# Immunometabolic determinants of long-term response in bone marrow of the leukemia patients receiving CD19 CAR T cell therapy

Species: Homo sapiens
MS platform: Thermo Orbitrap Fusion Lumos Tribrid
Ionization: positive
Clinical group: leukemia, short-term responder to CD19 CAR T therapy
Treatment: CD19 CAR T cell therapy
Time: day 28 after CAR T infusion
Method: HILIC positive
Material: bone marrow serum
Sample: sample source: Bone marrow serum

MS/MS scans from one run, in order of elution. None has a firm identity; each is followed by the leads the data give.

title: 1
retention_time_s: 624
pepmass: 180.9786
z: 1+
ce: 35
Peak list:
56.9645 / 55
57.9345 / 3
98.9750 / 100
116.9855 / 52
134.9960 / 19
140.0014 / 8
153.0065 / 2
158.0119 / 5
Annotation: Likely calcium adduct ion: CaC4H3N3O3+. The spectrum may be mixed.

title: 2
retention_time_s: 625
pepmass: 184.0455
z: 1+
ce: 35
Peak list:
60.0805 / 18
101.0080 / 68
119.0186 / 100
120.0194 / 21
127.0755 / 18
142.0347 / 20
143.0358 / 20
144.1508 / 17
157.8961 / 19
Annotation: Precursor loses C2H2O to 142.0347.

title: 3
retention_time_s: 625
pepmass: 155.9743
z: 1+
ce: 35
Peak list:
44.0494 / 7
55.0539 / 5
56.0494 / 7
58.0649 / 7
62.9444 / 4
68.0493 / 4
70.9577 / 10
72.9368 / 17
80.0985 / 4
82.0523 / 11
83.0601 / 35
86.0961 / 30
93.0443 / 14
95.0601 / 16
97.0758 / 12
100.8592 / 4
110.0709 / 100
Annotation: No confident match or formula.

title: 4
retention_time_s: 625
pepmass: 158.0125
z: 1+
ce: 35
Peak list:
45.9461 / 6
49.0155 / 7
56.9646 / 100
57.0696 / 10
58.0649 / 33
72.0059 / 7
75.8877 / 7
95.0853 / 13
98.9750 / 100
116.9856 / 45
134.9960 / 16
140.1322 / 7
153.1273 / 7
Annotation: Reads as inorganic or metal-containing ion.

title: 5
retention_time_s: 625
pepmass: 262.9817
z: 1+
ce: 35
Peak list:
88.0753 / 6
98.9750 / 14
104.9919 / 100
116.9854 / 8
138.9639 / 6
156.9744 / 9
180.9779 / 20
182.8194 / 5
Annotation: Reads as inorganic or metal-containing ion. This scan alone may not settle the call.

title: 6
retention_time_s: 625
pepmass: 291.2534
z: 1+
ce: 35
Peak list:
57.0696 / 57 = C4H9+
61.0493 / 11
71.0853 / 28 = C5H11+
85.1009 / 31 = C6H13+
89.0594 / 100
104.0460 / 13
105.9334 / 10
124.8970 / 10
129.0365 / 12
133.0855 / 12
151.0960 / 19 = C6H15O4+
Annotation: Likely 2-[2-(2-decoxyethoxy)ethoxy]ethanol, CCCCCCCCCCOCCOCCOCCO or a close isomer (C16H34O4, [M+H]+). Class: Organooxygen compounds.
Structure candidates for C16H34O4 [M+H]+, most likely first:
  2-[2-(2-decoxyethoxy)ethoxy]ethanol, CCCCCCCCCCOCCOCCOCCO 0.72
  2-[2-[2-(8-methylnonoxy)ethoxy]ethoxy]ethanol, CC(C)CCCCCCCOCCOCCOCCO 0.03
  something else 0.25

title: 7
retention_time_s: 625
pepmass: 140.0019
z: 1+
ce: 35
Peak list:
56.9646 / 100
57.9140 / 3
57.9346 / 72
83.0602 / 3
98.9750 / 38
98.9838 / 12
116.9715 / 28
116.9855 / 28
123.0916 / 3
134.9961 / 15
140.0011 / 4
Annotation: Reads as inorganic or metal-containing ion.

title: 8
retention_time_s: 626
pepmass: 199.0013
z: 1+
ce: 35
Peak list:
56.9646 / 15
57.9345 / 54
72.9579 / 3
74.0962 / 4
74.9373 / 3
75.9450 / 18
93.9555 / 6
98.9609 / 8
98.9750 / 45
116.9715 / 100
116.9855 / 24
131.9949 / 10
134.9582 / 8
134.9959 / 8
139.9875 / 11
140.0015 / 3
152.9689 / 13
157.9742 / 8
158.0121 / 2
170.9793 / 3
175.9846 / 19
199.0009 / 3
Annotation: Reads as inorganic or metal-containing ion.

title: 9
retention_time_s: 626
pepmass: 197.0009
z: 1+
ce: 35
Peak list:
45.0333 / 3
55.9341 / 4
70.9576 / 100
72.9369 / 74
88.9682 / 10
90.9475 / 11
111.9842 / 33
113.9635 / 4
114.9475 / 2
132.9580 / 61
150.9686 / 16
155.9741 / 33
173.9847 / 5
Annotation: Reads as inorganic or metal-containing ion.

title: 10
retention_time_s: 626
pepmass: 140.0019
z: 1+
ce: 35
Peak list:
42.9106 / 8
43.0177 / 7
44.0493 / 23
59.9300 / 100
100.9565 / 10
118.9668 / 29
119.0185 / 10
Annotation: Reads as inorganic or metal-containing ion.

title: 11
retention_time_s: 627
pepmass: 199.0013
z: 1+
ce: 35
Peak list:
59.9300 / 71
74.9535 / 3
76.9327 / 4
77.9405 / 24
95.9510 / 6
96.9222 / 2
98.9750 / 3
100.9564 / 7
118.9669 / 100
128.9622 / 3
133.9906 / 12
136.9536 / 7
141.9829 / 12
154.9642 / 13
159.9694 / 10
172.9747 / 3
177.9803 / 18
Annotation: Reads as inorganic or metal-containing ion.

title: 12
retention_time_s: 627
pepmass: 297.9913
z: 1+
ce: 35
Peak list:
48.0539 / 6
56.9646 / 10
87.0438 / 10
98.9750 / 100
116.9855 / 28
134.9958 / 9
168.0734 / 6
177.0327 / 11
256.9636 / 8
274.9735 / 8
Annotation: Reads as inorganic or metal-containing ion.

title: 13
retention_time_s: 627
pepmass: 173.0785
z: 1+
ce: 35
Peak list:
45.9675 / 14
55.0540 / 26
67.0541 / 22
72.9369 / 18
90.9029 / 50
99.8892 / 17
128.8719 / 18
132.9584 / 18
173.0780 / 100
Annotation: Best ion formula, uncertain: C6H14NaO4+. This scan alone may not settle the call.

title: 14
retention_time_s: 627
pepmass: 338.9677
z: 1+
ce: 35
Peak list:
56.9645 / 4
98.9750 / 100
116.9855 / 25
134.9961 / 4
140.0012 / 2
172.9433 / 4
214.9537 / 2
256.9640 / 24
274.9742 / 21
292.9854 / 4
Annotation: Reads as inorganic or metal-containing ion.

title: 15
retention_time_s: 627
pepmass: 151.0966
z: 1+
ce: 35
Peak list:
42.0336 / 8
45.0333 / 100 = C2H5O+
89.0593 / 8 = C4H9O2+
Annotation: [M+H]+ of C6H14O4, probably Triethylene glycol, OCCOCCOCCO. Class: Organooxygen compounds.
Structure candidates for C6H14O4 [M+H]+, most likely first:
  Triethylene glycol, OCCOCCOCCO 0.77
  something else 0.23

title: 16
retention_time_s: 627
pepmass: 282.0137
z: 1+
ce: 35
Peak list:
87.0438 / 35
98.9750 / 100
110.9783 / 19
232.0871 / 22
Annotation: Reads as inorganic or metal-containing ion. This scan alone may not settle the call.

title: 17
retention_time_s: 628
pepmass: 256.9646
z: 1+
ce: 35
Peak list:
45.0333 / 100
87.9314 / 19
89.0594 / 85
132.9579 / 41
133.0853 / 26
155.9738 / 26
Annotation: Small ions: 45.0333 C2H5O+.

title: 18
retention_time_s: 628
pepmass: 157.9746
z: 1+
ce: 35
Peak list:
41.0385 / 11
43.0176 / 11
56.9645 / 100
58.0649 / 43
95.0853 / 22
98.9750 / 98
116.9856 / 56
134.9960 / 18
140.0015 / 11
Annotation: Reads as inorganic or metal-containing ion. The spectrum may be mixed.

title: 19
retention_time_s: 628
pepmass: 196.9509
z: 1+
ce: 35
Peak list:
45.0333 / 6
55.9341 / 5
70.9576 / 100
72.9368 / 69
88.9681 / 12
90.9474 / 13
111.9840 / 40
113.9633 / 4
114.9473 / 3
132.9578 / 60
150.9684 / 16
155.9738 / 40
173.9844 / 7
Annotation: Reads as inorganic or metal-containing ion. The spectrum may be mixed.

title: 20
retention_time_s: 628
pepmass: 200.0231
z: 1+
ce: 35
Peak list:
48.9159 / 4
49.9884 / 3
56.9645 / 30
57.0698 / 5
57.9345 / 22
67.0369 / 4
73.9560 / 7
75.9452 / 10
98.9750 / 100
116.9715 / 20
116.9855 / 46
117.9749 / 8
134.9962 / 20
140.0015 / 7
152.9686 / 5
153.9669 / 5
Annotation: Reads as inorganic or metal-containing ion.

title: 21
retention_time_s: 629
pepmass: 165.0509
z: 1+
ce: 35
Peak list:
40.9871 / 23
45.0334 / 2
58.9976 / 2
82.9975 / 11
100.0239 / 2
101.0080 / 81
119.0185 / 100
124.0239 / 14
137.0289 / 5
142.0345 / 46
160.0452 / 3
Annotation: Likely magnesium adduct ion: MgC6H9N2O2+.

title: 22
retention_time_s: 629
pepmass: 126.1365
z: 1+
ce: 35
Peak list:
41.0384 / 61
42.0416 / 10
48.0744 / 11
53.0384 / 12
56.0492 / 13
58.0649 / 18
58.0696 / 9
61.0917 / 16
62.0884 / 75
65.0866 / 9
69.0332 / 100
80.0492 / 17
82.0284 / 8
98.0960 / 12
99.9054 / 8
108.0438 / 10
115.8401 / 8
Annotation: Unassigned.
